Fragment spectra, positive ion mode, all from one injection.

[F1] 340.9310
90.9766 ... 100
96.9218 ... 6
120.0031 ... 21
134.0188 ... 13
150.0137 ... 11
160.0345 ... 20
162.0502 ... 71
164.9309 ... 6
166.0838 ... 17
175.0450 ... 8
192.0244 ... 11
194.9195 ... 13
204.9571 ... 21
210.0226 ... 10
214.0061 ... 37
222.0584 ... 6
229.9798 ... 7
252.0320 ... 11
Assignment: No confident formula. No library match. It comes off at 0.3 min.

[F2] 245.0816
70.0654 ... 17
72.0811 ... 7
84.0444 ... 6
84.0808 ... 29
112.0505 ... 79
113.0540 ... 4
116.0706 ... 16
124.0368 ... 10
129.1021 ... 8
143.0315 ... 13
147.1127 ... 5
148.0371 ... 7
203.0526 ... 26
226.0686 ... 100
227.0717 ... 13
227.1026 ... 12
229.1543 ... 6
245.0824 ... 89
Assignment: Tentative composition C8H15NNaO6+. The selected precursor is its M+1 isotope peak. (p = 0.77). It comes off at 0.3 min.

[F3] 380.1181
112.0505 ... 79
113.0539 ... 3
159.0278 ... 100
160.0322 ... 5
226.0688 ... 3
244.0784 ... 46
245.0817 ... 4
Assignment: Formula candidates: C18H17F3N3O3+, score 0.16. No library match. It comes off at 0.3 min.

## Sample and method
Species: Mus musculus
Mass spectrometer: Q Exactive
Study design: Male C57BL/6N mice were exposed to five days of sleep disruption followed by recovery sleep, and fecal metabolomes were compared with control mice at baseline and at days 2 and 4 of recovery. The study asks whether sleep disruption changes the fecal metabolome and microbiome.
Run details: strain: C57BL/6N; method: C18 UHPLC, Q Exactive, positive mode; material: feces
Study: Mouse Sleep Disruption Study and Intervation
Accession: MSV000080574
